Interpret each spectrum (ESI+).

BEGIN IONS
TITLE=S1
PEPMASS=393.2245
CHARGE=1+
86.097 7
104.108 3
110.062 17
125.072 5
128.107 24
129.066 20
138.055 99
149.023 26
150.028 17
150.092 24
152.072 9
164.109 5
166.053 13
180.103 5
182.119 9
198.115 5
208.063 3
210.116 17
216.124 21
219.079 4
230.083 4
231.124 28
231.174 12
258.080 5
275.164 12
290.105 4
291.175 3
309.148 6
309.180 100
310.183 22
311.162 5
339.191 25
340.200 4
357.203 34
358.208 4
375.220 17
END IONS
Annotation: Mass differences fit 2 H2O to 357.203. Low-mass fragments fit 86.097 C5H12N+. Elutes at 73 s.

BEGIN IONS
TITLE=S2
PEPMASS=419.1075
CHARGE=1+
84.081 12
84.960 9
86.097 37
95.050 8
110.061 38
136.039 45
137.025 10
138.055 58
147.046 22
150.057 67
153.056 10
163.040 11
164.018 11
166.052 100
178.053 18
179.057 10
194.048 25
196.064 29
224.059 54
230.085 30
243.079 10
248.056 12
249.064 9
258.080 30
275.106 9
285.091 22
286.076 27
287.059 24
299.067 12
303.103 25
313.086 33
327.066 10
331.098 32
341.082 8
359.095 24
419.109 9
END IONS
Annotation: Likely calcium adduct ion: CaC15H25NO10+. This scan alone may not settle the call. Estimated probability 0.58. Elutes at 111 s.

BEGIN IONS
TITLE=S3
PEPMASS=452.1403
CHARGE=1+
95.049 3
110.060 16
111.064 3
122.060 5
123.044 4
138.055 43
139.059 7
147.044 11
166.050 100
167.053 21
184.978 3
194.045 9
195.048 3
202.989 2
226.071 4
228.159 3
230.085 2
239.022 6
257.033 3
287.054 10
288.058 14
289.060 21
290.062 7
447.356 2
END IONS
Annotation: No annotation. Elutes at 113 s.

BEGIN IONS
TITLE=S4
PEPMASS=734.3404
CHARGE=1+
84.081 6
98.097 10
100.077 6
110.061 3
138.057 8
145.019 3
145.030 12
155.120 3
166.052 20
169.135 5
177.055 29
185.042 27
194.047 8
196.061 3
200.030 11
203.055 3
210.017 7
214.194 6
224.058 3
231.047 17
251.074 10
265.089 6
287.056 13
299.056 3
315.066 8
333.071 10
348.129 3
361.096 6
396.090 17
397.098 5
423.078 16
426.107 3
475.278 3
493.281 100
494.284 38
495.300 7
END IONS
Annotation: Low-mass fragments fit 100.077 C5H10NO+, 98.097 C6H12N+, 84.081 C5H10N+. Elutes at 123 s.

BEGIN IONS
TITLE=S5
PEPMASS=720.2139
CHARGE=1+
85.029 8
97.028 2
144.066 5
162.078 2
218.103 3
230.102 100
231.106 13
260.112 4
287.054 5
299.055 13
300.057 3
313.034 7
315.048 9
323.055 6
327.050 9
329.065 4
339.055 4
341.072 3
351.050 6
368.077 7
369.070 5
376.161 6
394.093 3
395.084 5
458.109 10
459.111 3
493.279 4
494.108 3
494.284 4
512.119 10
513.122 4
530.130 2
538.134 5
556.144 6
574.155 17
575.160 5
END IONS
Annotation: Ion formula probably C33H38NO17+. Another ion of the same compound would help confirm this. Estimated probability 0.69. Elutes at 131 s.
Peak assignments: 85.029 C4H5O2+ | 144.066 C6H10NO3+ | 230.102 C10H16NO5+ | 260.112 C11H18NO6+ | 287.054 C15H11O6+ | 299.055 C16H11O6+ | 313.034 C16H9O7+ | 315.048 C16H11O7+ | 323.055 C18H11O6+ | 327.050 C17H11O7+ | 329.065 C17H13O7+ | 351.050 C19H11O7+ | 368.077 C19H14NO7+ | 376.161 C16H26NO9+ | 458.109 C22H20NO10+ | 512.119 C25H22NO11+ | 538.134 C27H24NO11+ | 556.144 C27H26NO12+ | 574.155 C27H28NO13+

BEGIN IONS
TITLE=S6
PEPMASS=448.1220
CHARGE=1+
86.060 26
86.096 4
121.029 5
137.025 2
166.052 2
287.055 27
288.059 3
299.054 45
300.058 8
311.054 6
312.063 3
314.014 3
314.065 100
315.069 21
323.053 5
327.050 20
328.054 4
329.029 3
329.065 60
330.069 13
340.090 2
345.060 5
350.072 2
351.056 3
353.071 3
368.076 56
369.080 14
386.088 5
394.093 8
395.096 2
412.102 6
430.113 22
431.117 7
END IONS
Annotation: Likely formula C21H21NO10 ([M+H]+, ion C21H22NO10+). This scan alone may not settle the call. Estimated probability 0.86. Elutes at 133 s.
Peak assignments: 86.060 C4H8NO+ | 86.096 C5H12N+ | 121.029 C7H5O2+ | 287.055 C15H11O6+ | 299.054 C16H11O6+ | 311.054 C17H11O6+ | 314.065 C16H12NO6+ | 323.053 C18H11O6+ | 327.050 C17H11O7+ | 329.065 C17H13O7+ | 345.060 C17H13O8+ | 368.076 C19H14NO7+ | 386.088 C19H16NO8+ | 394.093 C21H16NO7+ | 412.102 C21H18NO8+ | 430.113 C21H20NO9+

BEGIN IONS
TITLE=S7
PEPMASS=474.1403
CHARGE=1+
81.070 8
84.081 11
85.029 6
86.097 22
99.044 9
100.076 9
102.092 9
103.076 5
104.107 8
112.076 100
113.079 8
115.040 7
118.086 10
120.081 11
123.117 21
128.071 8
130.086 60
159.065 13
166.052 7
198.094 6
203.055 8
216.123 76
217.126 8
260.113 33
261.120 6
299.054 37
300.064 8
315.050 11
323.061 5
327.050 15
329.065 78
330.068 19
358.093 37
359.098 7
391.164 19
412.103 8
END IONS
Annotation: Likely formula C23H23NO10 ([M+H]+, ion C23H24NO10+). Estimated probability 0.89. Elutes at 138 s.
Peak assignments: 81.070 C6H9+ | 84.081 C5H10N+ | 85.029 C4H5O2+ | 86.097 C5H12N+ | 99.044 C5H7O2+ | 100.076 C5H10NO+ | 102.092 C5H12NO+ | 103.076 C5H11O2+ | 104.107 C5H14NO+ | 112.076 C6H10NO+ | 118.086 C5H12NO2+ | 120.081 C8H10N+ | 123.117 C9H15+ | 128.071 C6H10NO2+ | 130.086 C6H12NO2+ | 159.065 C7H11O4+ | 203.055 C8H11O6+ | 260.113 C11H18NO6+ | 299.054 C16H11O6+ | 315.050 C16H11O7+ | 327.050 C17H11O7+ | 329.065 C17H13O7+ | 358.093 C18H16NO7+ | 412.103 C21H18NO8+

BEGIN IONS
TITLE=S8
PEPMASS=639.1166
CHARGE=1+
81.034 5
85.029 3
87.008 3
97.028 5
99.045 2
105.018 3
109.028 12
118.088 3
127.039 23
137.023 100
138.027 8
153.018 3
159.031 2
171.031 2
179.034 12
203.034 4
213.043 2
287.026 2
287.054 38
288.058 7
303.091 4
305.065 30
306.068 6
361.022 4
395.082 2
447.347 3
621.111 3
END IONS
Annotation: Likely formula C27H26O18 ([M+H]+, ion C27H27O18+). Estimated probability 0.74. Elutes at 144 s.
Structure candidates for C27H26O18 [M+H]+, most likely first: O=C(O)CC(=O)OCC1OC(OC2=C(c3ccc(O)c(O)c3)OC3C=C(O)C=C(O)C3C2=O)C(O)C(OC(=O)CC(=O)O)C1O (in silico) (0.10) | O=C(O)CC(=O)OCC1OC(OC2=C(c3ccc(O)c(O)c3)OC3C=C(O)C=C(O)C3C2=O)C(O)C(O)C1OC(=O)CC(=O)O (in silico) (0.05) | not listed (0.85)
Peak assignments: 81.034 C5H5O+ | 97.028 C5H5O2+ | 109.028 C6H5O2+ | 127.039 C6H7O3+ | 137.023 C7H5O3+ | 179.034 C9H7O4+ | 203.034 C11H7O4+ | 287.054 C15H11O6+ | 305.065 C15H13O7+

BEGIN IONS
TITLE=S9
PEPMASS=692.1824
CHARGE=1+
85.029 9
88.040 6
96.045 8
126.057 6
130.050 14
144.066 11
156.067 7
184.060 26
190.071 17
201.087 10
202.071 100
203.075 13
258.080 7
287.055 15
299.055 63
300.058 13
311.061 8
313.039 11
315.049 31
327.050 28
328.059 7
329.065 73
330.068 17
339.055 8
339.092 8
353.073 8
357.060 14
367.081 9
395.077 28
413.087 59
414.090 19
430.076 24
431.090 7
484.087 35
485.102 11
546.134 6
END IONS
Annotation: Ion formula probably C31H34NO17+. Estimated probability 0.81. Elutes at 160 s.
Peak assignments: 85.029 C4H5O2+ | 88.040 C3H6NO2+ | 96.045 C5H6NO+ | 130.050 C5H8NO3+ | 144.066 C6H10NO3+ | 184.060 C8H10NO4+ | 190.071 C7H12NO5+ | 202.071 C8H12NO5+ | 258.080 C7H16NO9+ | 287.055 C15H11O6+ | 299.055 C16H11O6+ | 311.061 C10H15O11+ | 313.039 C9H13O12+ | 315.049 C16H11O7+ | 327.050 C17H11O7+ | 329.065 C17H13O7+ | 339.055 C11H15O12+ | 339.092 C12H19O11+ | 353.073 C12H17O12+ | 357.060 C18H13O8+ | 367.081 C20H15O7+ | 395.077 C21H15O8+ | 413.087 C21H17O9+ | 430.076 C20H16NO10+ | 484.087 C23H18NO11+ | 485.102 C16H23NO16+•

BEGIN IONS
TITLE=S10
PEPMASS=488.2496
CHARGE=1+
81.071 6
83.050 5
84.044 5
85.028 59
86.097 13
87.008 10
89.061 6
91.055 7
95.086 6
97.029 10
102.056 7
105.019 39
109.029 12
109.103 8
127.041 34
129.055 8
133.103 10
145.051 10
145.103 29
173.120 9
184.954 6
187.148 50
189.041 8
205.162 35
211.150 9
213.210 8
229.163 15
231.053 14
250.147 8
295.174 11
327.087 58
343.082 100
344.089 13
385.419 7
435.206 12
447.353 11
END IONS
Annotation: Ion formula probably C23H38NO10+. Much of the strong signal is not assigned to this ion. Elutes at 199 s.

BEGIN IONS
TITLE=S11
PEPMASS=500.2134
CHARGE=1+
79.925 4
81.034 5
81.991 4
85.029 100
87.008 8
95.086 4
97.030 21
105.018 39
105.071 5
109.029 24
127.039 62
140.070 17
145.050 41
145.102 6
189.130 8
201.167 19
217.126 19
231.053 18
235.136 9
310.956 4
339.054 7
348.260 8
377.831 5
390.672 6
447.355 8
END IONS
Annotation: Ion formula probably C23H34NO11+. Estimated probability 0.79. Elutes at 213 s.
Peak assignments: 81.034 C5H5O+ | 85.029 C4H5O2+ | 87.008 C3H3O3+ | 105.018 C3H5O4+ | 105.071 C8H9+ | 109.029 C6H5O2+ | 127.039 C6H7O3+ | 145.050 C6H9O4+ | 145.102 C11H13+ | 231.053 C12H9NO4+•

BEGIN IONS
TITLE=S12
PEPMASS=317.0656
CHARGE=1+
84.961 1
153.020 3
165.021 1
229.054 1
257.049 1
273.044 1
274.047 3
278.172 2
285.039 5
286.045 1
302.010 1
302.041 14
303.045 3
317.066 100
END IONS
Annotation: Composition C16H13O7+; not identified further. This scan alone may not settle the call. Estimated probability 0.98. Elutes at 225 s.
Peak assignments: 274.047 C14H10O6+• | 285.039 C15H9O6+ | 302.041 C15H10O7+• | 317.066 C16H13O7+ (precursor)

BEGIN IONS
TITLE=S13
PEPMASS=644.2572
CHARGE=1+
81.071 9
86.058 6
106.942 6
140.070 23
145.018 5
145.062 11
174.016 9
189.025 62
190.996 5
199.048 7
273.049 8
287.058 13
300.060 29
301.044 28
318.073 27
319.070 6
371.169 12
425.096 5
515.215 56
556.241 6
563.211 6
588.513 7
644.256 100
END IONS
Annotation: Mass differences fit C5H7NO3 to 515.215. Low-mass fragments fit 81.071 C6H9+. Elutes at 233 s.

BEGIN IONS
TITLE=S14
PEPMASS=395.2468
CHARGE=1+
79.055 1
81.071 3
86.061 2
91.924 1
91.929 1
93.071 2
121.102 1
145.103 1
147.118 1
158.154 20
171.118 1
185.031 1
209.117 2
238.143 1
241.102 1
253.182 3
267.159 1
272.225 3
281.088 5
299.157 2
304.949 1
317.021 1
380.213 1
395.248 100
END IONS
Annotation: Low-mass fragments fit 147.118 C11H15+, 93.071 C7H9+, 86.061 C4H8NO+, 81.071 C6H9+. Elutes at 245 s.

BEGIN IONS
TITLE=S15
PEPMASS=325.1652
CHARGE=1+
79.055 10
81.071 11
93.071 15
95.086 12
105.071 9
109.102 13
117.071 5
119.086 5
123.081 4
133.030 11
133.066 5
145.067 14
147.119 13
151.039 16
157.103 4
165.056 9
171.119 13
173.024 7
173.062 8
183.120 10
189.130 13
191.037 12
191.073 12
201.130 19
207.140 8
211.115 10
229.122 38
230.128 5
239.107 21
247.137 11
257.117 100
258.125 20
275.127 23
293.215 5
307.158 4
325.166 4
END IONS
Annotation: Likely formula C17H24O6 ([M+H]+, ion C17H25O6+). Estimated probability 0.85. Elutes at 270 s.
Peak assignments: 79.055 C6H7+ | 81.071 C6H9+ | 93.071 C7H9+ | 95.086 C7H11+ | 117.071 C9H9+ | 119.086 C9H11+ | 123.081 C8H11O+ | 151.039 C8H7O3+ | 229.122 C15H17O2+ | 239.107 C16H15O2+ | 257.117 C16H17O3+ | 258.125 C16H18O3+• | 275.127 C16H19O4+ | 325.166 C17H25O6+ (precursor)

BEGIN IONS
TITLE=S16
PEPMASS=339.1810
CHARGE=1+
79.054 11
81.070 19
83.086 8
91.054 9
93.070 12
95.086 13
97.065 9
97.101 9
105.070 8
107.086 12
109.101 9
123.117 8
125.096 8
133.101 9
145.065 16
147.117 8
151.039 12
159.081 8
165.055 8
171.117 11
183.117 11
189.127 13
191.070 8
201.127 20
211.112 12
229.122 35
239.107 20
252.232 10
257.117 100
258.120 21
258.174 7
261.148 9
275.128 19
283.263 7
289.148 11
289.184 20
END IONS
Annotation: Ion formula probably C18H27O6+. Estimated probability 0.57. Elutes at 304 s.
Peak assignments: 79.054 C6H7+ | 81.070 C6H9+ | 83.086 C6H11+ | 91.054 C7H7+ | 93.070 C7H9+ | 95.086 C7H11+ | 97.065 C6H9O+ | 97.101 C7H13+ | 105.070 C8H9+ | 107.086 C8H11+ | 109.101 C8H13+ | 123.117 C9H15+ | 125.096 C8H13O+ | 133.101 C10H13+ | 145.065 C10H9O+ | 147.117 C11H15+ | 151.039 C8H7O3+ | 159.081 C11H11O+ | 165.055 C9H9O3+ | 171.117 C13H15+ | 183.117 C14H15+ | 189.127 C13H17O+ | 191.070 C11H11O3+ | 201.127 C14H17O+ | 211.112 C15H15O+ | 229.122 C15H17O2+ | 239.107 C16H15O2+ | 257.117 C16H17O3+ | 261.148 C16H21O3+ | 275.128 C16H19O4+

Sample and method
Source: Zea mays
Acquired on: Q-Exactive
Preparation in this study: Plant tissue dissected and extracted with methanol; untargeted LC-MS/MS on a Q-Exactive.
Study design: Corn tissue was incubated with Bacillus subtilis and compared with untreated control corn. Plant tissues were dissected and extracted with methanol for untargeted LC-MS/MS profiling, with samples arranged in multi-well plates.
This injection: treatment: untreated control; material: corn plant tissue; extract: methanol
Title: Corn-Bacillus Interaction V
